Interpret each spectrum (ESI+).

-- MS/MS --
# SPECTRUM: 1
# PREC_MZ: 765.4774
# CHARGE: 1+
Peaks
765.477 ... 100% [C41H66N4NaO8+ precursor]
656.426 ... 4%
623.340 ... 8% [C32H48N4NaO7+ (C9H18O lost)]
514.601 ... 4%
510.254 ... 4%
501.398 ... 5% [C24H54N4NaO5+]
453.269 ... 5% [C20H38N4NaO6+]
397.173 ... 9% [C20H26N2NaO5+]
392.305 ... 4% [C26H38N3+]
236.150 ... 13% [C10H22NO5+]
113.895 ... 3%
-> Ion C41H66N4NaO8+, likely [M+Na]+ of C41H66N4O8; structure open. Another ion of the same compound would help confirm this. Retention time: 480 s.

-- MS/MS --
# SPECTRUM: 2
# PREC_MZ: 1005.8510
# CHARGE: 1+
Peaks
488.883 ... 3%
381.728 ... 3%
353.378 ... 44% [C24H49O+]
265.288 ... 3%
253.295 ... 3%
211.061 ... 3%
181.195 ... 3%
167.180 ... 4%
153.164 ... 4% [C11H21+]
139.148 ... 9% [C10H19+]
125.132 ... 33% [C9H17+]
113.132 ... 4%
111.117 ... 69% [C8H15+]
99.117 ... 6% [C7H15+]
97.101 ... 100% [C7H13+]
97.028 ... 6% [C5H5O2+]
85.101 ... 26% [C6H13+]
83.086 ... 61% [C6H11+]
81.070 ... 5% [C6H9+]
-> Ion formula probably C58H117O12+. Another ion of the same compound would help confirm this. Retention time: 552 s.

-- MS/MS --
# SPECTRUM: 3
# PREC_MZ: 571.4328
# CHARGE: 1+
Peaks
571.433 ... 100% [C34H60NaO5+ precursor]
473.359 ... 14% [C28H50NaO4+ (C6H10O lost)]
315.193 ... 48% [C18H28NaO3+]
315.156 ... 2% [C17H24NaO4+]
314.967 ... 2%
293.136 ... 4% [C14H22NaO5+]
261.876 ... 2%
214.090 ... 2%
176.835 ... 2%
121.100 ... 2% [C9H13+]
77.007 ... 2%
-> Ion formula probably C34H60NaO5+. Retention time: 631 s.

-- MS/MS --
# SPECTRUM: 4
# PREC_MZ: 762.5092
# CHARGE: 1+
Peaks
568.529 ... 10%
335.258 ... 100% [C21H35O3+]
305.211 ... 21% [C19H29O3+]
231.174 ... 22% [C16H23O+]
213.164 ... 15% [C16H21+]
184.073 ... 13% [C5H15NO4P+]
161.133 ... 10% [C12H17+]
147.117 ... 12% [C11H15+]
145.101 ... 9% [C11H13+]
135.117 ... 12% [C10H15+]
133.101 ... 14% [C10H13+]
121.101 ... 13% [C9H13+]
119.086 ... 19% [C9H11+]
117.070 ... 9% [C9H9+]
109.101 ... 13% [C8H13+]
107.085 ... 13% [C8H11+]
105.070 ... 16% [C8H9+]
95.086 ... 23% [C7H11+]
93.070 ... 24% [C7H9+]
91.054 ... 12% [C7H7+]
81.070 ... 31% [C6H9+]
79.054 ... 14% [C6H7+]
-> Ion C43H73NO8P+, likely [M+H]+ of C43H72NO8P; structure open. Class: Glycerophospholipids. A better scan would help confirm this. Retention time: 528 s.

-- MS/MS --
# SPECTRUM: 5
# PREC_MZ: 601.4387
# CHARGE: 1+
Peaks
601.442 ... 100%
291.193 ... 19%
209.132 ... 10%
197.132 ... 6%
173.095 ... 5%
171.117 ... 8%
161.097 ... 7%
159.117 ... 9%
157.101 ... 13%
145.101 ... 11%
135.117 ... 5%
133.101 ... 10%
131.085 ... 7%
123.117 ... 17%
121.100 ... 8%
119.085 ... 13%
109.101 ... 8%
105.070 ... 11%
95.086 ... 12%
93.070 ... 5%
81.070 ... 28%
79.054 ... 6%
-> Small ions: 171.117 C13H15+, 159.117 C12H15+, 157.101 C12H13+, 145.101 C11H13+, 135.117 C10H15+, 133.101 C10H13+, 131.085 C10H11+, 123.117 C9H15+, 119.085 C9H11+, 109.101 C8H13+, 105.070 C8H9+, 95.086 C7H11+, 93.070 C7H9+, 81.070 C6H9+, 79.054 C6H7+. Retention time: 600 s.

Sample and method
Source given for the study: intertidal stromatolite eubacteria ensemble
MS platform: Q Exactive
Study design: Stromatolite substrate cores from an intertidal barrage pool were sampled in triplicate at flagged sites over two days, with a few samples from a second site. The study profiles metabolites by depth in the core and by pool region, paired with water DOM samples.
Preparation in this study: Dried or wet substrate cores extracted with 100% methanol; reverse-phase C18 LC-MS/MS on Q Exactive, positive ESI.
Run details: material: stromatolite substrate core; extract: methanol (100%); time: day 2; method: C18 reverse phase, positive ESI, Q Exactive; core depth: top; setting: Middle of pool
Project: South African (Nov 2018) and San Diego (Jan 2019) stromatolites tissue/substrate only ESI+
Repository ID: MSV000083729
